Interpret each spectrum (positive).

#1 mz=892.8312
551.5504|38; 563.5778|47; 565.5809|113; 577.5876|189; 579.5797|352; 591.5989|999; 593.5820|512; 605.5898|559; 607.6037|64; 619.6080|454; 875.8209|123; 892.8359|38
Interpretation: The ion is C56H110NO6+. A better scan would help confirm this. RT 72.2 min.

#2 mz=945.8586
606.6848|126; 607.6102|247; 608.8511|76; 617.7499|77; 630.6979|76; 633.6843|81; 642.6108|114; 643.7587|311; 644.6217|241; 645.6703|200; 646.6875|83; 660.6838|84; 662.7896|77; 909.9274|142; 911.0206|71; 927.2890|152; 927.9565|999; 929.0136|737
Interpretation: Ion formula probably C59H113N2O6+. Another ion of the same compound would help confirm this. Much of the strong signal is not assigned to this ion. RT 71.9 min.

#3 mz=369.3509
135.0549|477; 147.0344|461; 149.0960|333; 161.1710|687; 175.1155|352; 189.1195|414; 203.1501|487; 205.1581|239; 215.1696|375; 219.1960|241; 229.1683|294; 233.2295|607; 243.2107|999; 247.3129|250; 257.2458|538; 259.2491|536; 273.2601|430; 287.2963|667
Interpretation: Ion formula probably C27H45+. Much of the strong signal is not assigned to this ion. RT 72.2 min.

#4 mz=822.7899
523.5426|574 "C35H71O2+"; 537.6367|72; 549.5856|999; 551.5852|353; 563.6040|66; 577.6129|579; 804.6978|83; 805.8877|245
Interpretation: Ion formula probably C52H104NO5+. A better scan would help confirm this. Confidence 0.78. RT 72.1 min.

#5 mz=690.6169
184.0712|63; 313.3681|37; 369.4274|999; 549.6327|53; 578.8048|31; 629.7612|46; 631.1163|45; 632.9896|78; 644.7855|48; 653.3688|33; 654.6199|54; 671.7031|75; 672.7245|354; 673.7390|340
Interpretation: Ion formula probably C47H80NO2+. A better scan would help confirm this. Much of the strong signal is not assigned to this ion. RT 72.2 min.

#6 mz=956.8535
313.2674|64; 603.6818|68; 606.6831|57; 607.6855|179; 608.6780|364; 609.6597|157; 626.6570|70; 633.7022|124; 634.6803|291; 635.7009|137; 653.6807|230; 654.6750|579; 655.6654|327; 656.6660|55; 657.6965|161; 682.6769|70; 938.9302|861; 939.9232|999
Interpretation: Ion formula probably C61H112NO6+. What was isolated is the M+2 isotope of that ion. RT 71.9 min.

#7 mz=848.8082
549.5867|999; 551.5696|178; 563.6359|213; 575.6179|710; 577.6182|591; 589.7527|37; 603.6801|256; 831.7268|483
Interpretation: Ion formula probably C54H106NO5+. A better scan would help confirm this. RT 72.1 min.

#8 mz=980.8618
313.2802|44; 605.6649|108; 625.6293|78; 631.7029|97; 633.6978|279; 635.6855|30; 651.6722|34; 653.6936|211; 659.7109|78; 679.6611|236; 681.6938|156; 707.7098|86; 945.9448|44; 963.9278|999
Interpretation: Ion formula probably C63H114NO6+. A better scan would help confirm this. Much of the strong signal is not assigned to this ion. RT 71.8 min.

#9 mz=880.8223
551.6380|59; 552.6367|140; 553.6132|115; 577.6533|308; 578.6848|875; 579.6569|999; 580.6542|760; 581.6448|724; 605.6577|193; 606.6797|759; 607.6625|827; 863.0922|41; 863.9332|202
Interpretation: Ion formula probably C55H108NO6+. What was isolated is the M+2 isotope of that ion. RT 71.8 min.

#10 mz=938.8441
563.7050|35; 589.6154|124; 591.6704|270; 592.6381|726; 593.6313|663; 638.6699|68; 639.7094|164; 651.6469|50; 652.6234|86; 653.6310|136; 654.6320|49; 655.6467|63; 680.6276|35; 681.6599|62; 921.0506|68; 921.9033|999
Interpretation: Ion formula probably C61H110NO5+. What was isolated is the M+2 isotope of that ion. RT 72.1 min.

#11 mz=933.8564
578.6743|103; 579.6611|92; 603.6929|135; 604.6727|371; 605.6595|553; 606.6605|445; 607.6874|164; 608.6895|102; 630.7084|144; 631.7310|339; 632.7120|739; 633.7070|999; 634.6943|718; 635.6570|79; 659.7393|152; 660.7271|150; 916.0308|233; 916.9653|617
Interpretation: Ion formula probably C58H113N2O6+. A better scan would help confirm this. RT 72.0 min.

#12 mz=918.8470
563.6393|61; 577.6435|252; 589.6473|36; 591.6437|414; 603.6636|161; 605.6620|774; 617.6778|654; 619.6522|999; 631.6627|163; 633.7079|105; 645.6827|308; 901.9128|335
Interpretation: Ion formula probably C58H112NO6+. RT 72.2 min.

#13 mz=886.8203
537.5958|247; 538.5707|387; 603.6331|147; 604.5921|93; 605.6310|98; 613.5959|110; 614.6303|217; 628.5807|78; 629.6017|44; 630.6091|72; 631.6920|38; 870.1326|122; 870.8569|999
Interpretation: Ion formula probably C57H108NO5+. A better scan would help confirm this. Much of the strong signal is not assigned to this ion. RT 72.2 min.

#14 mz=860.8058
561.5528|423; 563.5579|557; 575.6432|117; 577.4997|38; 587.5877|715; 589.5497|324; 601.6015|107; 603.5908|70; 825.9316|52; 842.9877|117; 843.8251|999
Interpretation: Ion formula probably C55H106NO5+. A better scan would help confirm this. RT 71.8 min.

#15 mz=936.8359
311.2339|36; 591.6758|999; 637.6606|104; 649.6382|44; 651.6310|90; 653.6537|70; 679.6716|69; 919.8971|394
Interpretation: Ion formula probably C61H110NO5+. A better scan would help confirm this. RT 72.1 min.

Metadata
Organism or sample type: Homo sapiens
MS platform: LTQ Orbitrap Velos
Sample metadata: time: 0 hours; method: lipidomics, positive mode; treatment: MERS-CoV expressing RFP infection; material: Calu-3 2B4 cells
Project: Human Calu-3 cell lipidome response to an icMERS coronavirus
